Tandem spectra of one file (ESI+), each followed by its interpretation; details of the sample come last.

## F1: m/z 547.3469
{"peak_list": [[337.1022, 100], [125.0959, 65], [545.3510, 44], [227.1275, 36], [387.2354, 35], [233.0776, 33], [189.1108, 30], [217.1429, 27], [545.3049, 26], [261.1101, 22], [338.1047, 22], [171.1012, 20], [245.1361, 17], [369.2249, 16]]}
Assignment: Ion formula probably C28H51O10+. This scan alone may not settle the call. Eluted at 5.6 min.

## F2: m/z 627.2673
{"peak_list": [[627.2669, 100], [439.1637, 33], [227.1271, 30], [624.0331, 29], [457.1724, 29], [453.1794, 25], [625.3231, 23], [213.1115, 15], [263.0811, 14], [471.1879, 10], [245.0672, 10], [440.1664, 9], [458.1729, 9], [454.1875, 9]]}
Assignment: Unknown. Eluted at 5.6 min.

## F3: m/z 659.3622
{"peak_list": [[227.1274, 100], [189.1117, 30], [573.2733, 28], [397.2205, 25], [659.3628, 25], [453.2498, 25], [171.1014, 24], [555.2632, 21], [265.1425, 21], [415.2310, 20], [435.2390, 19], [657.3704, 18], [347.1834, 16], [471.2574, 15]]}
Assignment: Ion formula probably C33H55O13+. This scan alone may not settle the call. Confidence 0.70. Eluted at 5.7 min.
Annotated peaks: 171.1014 C9H15O3+; 189.1117 C9H17O4+; 227.1274 C12H19O4+; 265.1425 C15H21O4+; 347.1834 C20H27O5+; 397.2205 C21H33O7+; 415.2310 C21H35O8+; 435.2390 C24H35O7+; 453.2498 C24H37O8+; 471.2574 C24H39O9+; 659.3628 C33H55O13+ (precursor)

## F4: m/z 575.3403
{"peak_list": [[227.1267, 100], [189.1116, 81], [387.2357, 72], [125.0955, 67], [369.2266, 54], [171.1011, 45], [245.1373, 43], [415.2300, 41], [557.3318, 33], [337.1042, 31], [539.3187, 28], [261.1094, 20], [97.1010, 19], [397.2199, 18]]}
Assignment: Ion formula probably C29H51O11+. Eluted at 5.7 min.
Annotated peaks: 97.1010 C7H13+; 125.0955 C8H13O+; 171.1011 C9H15O3+; 189.1116 C9H17O4+; 227.1267 C12H19O4+; 245.1373 C12H21O5+; 369.2266 C20H33O6+; 387.2357 C20H35O7+; 397.2199 C21H33O7+; 415.2300 C21H35O8+; 539.3187 C29H47O9+ (2 H2O lost); 557.3318 C29H49O10+ (H2O lost)

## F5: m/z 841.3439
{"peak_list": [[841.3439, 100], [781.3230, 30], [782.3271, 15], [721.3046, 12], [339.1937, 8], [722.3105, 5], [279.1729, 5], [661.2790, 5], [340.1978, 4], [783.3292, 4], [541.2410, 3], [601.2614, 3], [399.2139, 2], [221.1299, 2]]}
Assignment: Mass differences fit C2H4O2 to 781.3230, C6H12O6 to 661.2790. Eluted at 5.7 min.

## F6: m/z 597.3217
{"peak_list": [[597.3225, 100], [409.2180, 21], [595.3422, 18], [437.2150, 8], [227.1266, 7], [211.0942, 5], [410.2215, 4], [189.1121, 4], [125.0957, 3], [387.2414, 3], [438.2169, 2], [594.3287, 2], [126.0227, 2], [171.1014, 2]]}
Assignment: Ion formula probably C29H50NaO11+. Eluted at 5.7 min.
Annotated peaks: 125.0957 C8H13O+; 171.1014 C9H15O3+; 189.1121 C9H17O4+; 211.0942 C9H16NaO4+; 409.2180 C20H34NaO7+; 437.2150 C21H34NaO8+; 597.3225 C29H50NaO11+ (precursor)

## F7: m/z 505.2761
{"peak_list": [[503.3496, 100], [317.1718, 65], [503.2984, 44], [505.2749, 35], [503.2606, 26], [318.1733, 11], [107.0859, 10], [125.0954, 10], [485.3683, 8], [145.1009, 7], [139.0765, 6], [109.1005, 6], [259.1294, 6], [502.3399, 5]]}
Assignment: Low-mass fragments fit 145.1009 C11H13+, 109.1005 C8H13+, 107.0859 C8H11+. Eluted at 5.8 min.

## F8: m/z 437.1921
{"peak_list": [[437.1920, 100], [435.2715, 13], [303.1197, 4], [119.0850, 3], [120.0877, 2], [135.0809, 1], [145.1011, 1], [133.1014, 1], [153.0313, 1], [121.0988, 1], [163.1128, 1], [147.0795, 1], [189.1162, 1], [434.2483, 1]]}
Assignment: Ion formula probably C24H30NaO6+. This scan alone may not settle the call. Eluted at 5.8 min.

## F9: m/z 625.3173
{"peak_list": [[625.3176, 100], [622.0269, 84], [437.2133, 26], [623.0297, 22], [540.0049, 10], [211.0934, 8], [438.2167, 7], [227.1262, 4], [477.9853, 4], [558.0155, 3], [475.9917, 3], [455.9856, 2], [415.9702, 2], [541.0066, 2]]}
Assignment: Ion formula probably C30H50NaO12+. This scan alone may not settle the call. Eluted at 5.8 min.

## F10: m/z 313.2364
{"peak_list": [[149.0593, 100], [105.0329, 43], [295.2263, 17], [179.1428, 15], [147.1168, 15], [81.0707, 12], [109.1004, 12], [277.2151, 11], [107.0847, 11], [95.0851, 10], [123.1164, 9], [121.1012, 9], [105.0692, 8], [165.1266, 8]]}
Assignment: Likely formula C18H32O4 ([M+H]+, ion C18H33O4+). Confidence 0.73. Eluted at 5.9 min.
Annotated peaks: 81.0707 C6H9+; 95.0851 C7H11+; 105.0329 C7H5O+; 105.0692 C8H9+; 107.0847 C8H11+; 109.1004 C8H13+; 121.1012 C9H13+; 123.1164 C9H15+; 147.1168 C11H15+; 149.0593 C9H9O2+; 165.1266 C11H17O+; 179.1428 C12H19O+; 277.2151 C18H29O2+ (2 H2O lost); 295.2263 C18H31O3+ (H2O lost)

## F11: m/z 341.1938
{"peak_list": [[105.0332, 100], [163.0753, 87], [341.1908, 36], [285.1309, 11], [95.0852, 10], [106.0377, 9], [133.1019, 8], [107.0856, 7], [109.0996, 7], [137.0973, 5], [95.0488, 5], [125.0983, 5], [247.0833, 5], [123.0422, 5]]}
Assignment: Mass differences fit C4H8 to 285.1309. Low-mass fragments fit 133.1019 C10H13+, 107.0856 C8H11+, 95.0852 C7H11+. Eluted at 5.9 min.

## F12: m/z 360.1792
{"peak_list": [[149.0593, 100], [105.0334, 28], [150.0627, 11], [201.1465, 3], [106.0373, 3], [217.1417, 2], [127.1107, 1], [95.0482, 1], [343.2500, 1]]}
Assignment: Ion formula probably C20H26NO5+. Confidence 0.53. Eluted at 6.0 min.
Annotated peaks: 105.0334 C7H5O+; 149.0593 C9H9O2+

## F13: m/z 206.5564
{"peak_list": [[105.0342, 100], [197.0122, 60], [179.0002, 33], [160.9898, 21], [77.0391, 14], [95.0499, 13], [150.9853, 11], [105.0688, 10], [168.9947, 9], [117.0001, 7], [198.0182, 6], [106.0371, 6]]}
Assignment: Not annotated. Eluted at 6.1 min.

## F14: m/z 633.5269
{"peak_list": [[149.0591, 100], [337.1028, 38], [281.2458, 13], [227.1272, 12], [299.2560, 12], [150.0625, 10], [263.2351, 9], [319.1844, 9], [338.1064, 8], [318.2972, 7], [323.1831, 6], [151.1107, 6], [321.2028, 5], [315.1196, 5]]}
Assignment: Ion formula probably C36H73O8+. Confidence 0.89. Eluted at 6.1 min.
Annotated peaks: 149.0591 C9H9O2+; 151.1107 C10H15O+; 227.1272 C12H19O4+; 263.2351 C18H31O+; 281.2458 C18H33O2+; 299.2560 C18H35O3+
Chance of each structure for C18H36O4 [2M+H]+: 9,10-Dihydroxystearic acid, CCCCCCCCC(O)C(O)CCCCCCCC(=O)O: 0.30; 1-[(2S,5R)-5-ethyloxolan-2-yl]dodecane-1,4,5-triol, CCCCCCCC(O)C(O)CCC(O)C1CCC(CC)O1: 0.06; 10,11-dihydroxy stearic acid, CCCCCCCC(O)C(O)CCCCCCCCC(=O)O: 0.03; 8,11-dihydroxyoctadecanoic acid, CCCCCCCC(O)CCC(O)CCCCCCC(=O)O: 0.03; something else: 0.58

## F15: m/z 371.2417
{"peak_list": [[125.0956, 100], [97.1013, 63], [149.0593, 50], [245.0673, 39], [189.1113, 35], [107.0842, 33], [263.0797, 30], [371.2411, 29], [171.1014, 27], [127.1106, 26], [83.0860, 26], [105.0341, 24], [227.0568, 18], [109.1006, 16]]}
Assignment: Ion formula probably C20H35O6+. Another ion of the same compound would help confirm this. Confidence 0.68. Eluted at 6.2 min.
Annotated peaks: 83.0860 C6H11+; 97.1013 C7H13+; 105.0341 C7H5O+; 109.1006 C8H13+; 125.0956 C8H13O+; 127.1106 C8H15O+; 149.0593 C9H9O2+; 171.1014 C9H15O3+; 189.1113 C9H17O4+; 371.2411 C20H35O6+ (precursor)

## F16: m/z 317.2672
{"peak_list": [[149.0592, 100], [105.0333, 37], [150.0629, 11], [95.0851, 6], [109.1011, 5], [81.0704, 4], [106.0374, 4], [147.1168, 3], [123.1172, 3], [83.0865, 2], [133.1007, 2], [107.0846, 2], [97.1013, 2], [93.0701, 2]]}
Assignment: Likely formula C18H36O4 ([M+H]+, ion C18H37O4+). Eluted at 6.2 min.

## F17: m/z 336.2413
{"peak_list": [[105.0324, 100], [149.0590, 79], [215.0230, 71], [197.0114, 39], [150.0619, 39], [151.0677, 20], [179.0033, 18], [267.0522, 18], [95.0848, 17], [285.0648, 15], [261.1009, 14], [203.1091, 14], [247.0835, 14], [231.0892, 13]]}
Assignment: Low-mass fragments fit 95.0848 C7H11+. Eluted at 6.2 min.

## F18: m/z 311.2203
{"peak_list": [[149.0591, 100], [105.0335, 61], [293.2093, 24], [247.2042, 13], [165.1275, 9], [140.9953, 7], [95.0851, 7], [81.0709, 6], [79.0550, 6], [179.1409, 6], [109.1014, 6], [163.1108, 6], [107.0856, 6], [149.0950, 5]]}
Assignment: Likely formula C18H30O4 ([M+H]+, ion C18H31O4+). Confidence 0.87. Eluted at 6.3 min.
Annotated peaks: 79.0550 C6H7+; 95.0851 C7H11+; 105.0335 C7H5O+; 107.0856 C8H11+; 109.1014 C8H13+; 149.0591 C9H9O2+; 149.0950 C10H13O+; 163.1108 C11H15O+; 165.1275 C11H17O+; 247.2042 C17H27O+ (CH2O2 + H2O lost); 293.2093 C18H29O3+ (H2O lost)

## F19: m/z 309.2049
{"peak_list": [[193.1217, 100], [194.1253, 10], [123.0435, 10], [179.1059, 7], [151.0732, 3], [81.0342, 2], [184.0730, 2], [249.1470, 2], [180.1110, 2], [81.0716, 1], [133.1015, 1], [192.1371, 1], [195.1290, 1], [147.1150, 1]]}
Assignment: Likely formula C18H28O4 ([M+H]+, ion C18H29O4+). Confidence 0.78. Eluted at 6.4 min.
Annotated peaks: 123.0435 C7H7O2+; 179.1059 C11H15O2+; 193.1217 C12H17O2+

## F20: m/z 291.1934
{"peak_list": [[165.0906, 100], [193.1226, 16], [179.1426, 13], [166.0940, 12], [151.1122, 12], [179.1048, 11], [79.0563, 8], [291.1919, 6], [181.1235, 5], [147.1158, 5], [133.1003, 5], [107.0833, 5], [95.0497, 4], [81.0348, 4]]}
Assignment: Ion formula probably C18H27O3+. Confidence 0.87. Eluted at 6.4 min.
Annotated peaks: 95.0497 C6H7O+; 133.1003 C10H13+; 147.1158 C11H15+; 151.1122 C10H15O+; 165.0906 C10H13O2+; 179.1426 C12H19O+; 193.1226 C12H17O2+ (C6H10O lost); 291.1919 C18H27O3+ (precursor)

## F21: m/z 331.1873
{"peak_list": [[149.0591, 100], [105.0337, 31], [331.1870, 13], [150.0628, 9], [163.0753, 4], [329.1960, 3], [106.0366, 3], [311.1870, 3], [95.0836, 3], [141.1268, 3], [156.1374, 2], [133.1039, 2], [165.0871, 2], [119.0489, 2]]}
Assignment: [M+Na]+ of C18H28O4; best candidate, uncertain: 2-(2-heptoxyethoxy)ethyl benzoate, CCCCCCCOCCOCCOC(=O)c1ccccc1. Confidence 0.58. Eluted at 6.5 min.
Annotated peaks: 105.0337 C7H5O+; 149.0591 C9H9O2+; 163.0753 C10H11O2+; 331.1870 C18H28NaO4+ (precursor)
Chance of each structure for C18H28O4 [M+Na]+: 2-(2-heptoxyethoxy)ethyl benzoate, CCCCCCCOCCOCCOC(=O)c1ccccc1: 0.58; something else: 0.42

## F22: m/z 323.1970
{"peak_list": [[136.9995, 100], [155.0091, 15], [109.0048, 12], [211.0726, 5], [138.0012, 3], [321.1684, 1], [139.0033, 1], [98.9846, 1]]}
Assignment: Likely butyl 3-dibutoxyphosphorylpropanoate, CCCCOC(=O)CCP(=O)(OCCCC)OCCCC (C15H31O5P, [M+H]+). Confidence 0.72. Eluted at 6.5 min.
Annotated peaks: 109.0048 C2H6O3P+; 136.9995 C3H6O4P+; 211.0726 C7H16O5P+
Chance of each structure for C15H31O5P [M+H]+: butyl 3-dibutoxyphosphorylpropanoate, CCCCOC(=O)CCP(=O)(OCCCC)OCCCC: 0.72; something else: 0.28

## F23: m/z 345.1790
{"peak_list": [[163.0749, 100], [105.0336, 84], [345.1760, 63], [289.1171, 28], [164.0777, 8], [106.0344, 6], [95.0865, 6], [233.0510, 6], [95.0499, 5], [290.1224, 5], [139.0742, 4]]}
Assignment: Mass differences fit C4H8 to 289.1171. Low-mass fragments fit 95.0865 C7H11+, 95.0499 C6H7O+. Eluted at 6.5 min.

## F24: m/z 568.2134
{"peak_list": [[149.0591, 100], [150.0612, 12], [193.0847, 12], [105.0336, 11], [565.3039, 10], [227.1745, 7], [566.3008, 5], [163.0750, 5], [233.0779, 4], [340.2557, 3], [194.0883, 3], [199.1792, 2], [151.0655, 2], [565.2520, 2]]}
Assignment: Likely formula C30H30O10 ([M+NH4]+, ion C30H34NO10+). This scan alone may not settle the call. Confidence 0.82. Eluted at 6.7 min.
Annotated peaks: 105.0336 C7H5O+; 149.0591 C9H9O2+; 163.0750 C10H11O2+; 193.0847 C11H13O3+
Chance of each structure for C30H30O10 [M+NH4]+: O=C(OCCOCCOC(=O)c1ccccc1C(=O)OCCOCCOC(=O)c1ccccc1)c1ccccc1 (in silico): 0.12; O=C(OCCOCCOC(=O)c1ccc(C(=O)OCCOCCOC(=O)c2ccccc2)cc1)c1ccccc1 (in silico): 0.05; something else: 0.83

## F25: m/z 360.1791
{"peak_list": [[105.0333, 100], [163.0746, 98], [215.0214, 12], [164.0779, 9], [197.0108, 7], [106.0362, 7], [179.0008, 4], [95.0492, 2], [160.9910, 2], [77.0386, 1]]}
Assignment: [M+NH4]+ of C20H22O5; best candidate, uncertain: Di(propylene glycol) dibenzoate, CC(COCC(C)OC(=O)c1ccccc1)OC(=O)c1ccccc1. Confidence 0.62. Eluted at 6.8 min.
Annotated peaks: 105.0333 C7H5O+; 163.0746 C10H11O2+
Chance of each structure for C20H22O5 [M+NH4]+: Di(propylene glycol) dibenzoate, CC(COCC(C)OC(=O)c1ccccc1)OC(=O)c1ccccc1: 0.62; 2-(2-benzoyloxypropoxy)propyl benzoate, CC(COC(=O)c1ccccc1)OCC(C)OC(=O)c1ccccc1: 0.14; 2-(1-benzoyloxypropan-2-yloxy)propyl benzoate, CC(COC(=O)c1ccccc1)OC(C)COC(=O)c1ccccc1: 0.06; 3-(3-benzoyloxypropoxy)propyl benzoate, O=C(OCCCOCCCOC(=O)c1ccccc1)c1ccccc1: 0.04; something else: 0.14

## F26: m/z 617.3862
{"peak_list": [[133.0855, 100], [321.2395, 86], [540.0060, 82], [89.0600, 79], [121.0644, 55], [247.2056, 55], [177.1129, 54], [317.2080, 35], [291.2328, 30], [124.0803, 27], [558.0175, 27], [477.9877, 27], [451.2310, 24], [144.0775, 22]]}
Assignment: Low-mass fragments fit 89.0600 C4H9O2+. Eluted at 6.9 min.

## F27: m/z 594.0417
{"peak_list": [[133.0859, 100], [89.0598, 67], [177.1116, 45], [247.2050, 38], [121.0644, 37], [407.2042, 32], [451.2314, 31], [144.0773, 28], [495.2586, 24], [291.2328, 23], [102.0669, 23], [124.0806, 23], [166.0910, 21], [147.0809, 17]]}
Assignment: Low-mass fragments fit 89.0598 C4H9O2+. Eluted at 6.9 min.

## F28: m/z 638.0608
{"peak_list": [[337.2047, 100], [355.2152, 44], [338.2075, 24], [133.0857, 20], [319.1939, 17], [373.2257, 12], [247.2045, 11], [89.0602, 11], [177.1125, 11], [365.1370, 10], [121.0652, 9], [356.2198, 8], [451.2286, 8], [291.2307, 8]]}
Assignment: Low-mass fragments fit 121.0652 C8H9O+, 89.0602 C4H9O2+. Eluted at 6.9 min.

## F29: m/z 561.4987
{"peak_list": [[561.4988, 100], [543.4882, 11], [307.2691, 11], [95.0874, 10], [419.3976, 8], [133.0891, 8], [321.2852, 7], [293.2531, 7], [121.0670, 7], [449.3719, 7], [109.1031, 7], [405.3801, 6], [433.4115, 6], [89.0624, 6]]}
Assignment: Mass differences fit H2O to 543.4882. Eluted at 6.9 min.

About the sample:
Species: Homo sapiens
Instrument: maXis
Preparation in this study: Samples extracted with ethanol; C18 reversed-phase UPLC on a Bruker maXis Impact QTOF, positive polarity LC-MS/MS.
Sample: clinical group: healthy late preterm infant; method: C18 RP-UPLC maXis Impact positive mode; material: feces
